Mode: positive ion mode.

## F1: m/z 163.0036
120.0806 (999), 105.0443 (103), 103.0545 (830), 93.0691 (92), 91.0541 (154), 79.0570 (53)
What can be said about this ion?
Formula: undetermined. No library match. Retention time: 1.3 min.

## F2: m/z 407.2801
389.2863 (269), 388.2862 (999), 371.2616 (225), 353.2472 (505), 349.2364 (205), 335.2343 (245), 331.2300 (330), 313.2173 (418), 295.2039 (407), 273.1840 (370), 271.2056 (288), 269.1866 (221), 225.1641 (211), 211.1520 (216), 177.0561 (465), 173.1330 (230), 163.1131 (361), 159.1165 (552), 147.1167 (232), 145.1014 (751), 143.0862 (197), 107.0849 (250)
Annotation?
The ion is C24H39O5+. Retention time: 4.7 min.

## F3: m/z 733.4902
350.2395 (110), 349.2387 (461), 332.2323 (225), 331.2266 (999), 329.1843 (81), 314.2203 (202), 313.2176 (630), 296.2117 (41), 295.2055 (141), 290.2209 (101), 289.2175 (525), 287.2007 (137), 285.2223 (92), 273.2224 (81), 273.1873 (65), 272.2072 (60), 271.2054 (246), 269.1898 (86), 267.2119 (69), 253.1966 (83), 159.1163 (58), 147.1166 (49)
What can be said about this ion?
The ion is C42H69O10+. Retention time: 5.1 min.

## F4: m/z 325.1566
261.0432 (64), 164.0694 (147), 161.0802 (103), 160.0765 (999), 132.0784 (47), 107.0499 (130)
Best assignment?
Formula candidates: C16H22FN2O4+ (75% of fragment height). The first would be C16H21FN2O4 as [M+H]+. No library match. Retention time: 4.4 min.

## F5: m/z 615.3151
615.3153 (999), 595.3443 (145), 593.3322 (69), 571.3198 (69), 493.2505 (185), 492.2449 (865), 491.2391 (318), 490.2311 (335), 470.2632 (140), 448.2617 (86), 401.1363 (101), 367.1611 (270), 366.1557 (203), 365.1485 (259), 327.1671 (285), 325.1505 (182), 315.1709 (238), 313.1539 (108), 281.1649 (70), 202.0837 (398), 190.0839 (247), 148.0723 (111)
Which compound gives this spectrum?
Tentatively Urobilinogen, CCC1=C(C)C(Cc2[nH]c(Cc3[nH]c(CC4NC(=O)C(C)=C4CC)c(C)c3CCC(=O)O)c(CCC(=O)O)c2C)NC1=O (C33H44N4O6, [M+Na]+). Class: Tetrapyrroles and derivatives. Retention time: 4.9 min.
Peak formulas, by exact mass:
190.0839 C9H13NNaO2+
202.0837 C10H13NNaO2+
281.1649 C18H21N2O+
313.1539 C18H21N2O3+
325.1505 C14H21N4O5+
366.1557 C19H23N2NaO4+•
401.1363 C23H22NaO5+
490.2311 C26H33N3NaO5+ (loss of C7H11NO)
491.2391 C28H36NaO6+ (loss of C5H8N4)
492.2449 C26H35N3NaO5+ (loss of C7H9NO)
615.3153 C33H44N4NaO6+ (precursor)
Candidates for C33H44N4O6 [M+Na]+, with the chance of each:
0.57 Urobilinogen, CCC1=C(C)C(Cc2[nH]c(Cc3[nH]c(CC4NC(=O)C(C)=C4CC)c(C)c3CCC(=O)O)c(CCC(=O)O)c2C)NC1=O
0.05 CCC1=C(C)C(Cc2[nH]c(Cc3[nH]c(CC4NC(=O)C(CC)=C4C)c(C)c3CCC(=O)O)c(CCC(=O)O)c2C)NC1=O
0.38 something else

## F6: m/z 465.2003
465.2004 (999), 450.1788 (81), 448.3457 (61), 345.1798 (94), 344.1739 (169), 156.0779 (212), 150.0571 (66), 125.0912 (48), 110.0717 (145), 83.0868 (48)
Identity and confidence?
C24H30N2NaO6+; most likely C24H30N2O6 as [M+Na]+. No structure assigned. Class: Cinnamic acids and derivatives. This ion alone may not settle the call. Retention time: 4.7 min.
Peak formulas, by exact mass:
156.0779 C9H11NNa+
465.2004 C24H30N2NaO6+ (precursor)

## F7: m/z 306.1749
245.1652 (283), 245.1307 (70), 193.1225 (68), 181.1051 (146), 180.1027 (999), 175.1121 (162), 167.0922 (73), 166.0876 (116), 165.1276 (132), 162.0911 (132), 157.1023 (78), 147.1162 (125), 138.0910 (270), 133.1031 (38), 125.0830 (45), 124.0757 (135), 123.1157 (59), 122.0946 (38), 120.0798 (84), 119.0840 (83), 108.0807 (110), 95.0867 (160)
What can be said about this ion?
By mass alone: 108.0807 C7H10N+. Formula: undetermined. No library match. Retention time: 4.5 min.

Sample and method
Source: Rattus norvegicus
MS platform: impact
Study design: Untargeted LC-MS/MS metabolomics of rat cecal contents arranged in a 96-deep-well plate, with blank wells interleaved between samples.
Method: C18 reversed-phase UHPLC, positive mode, Bruker maXis Impact
Material: cecal content
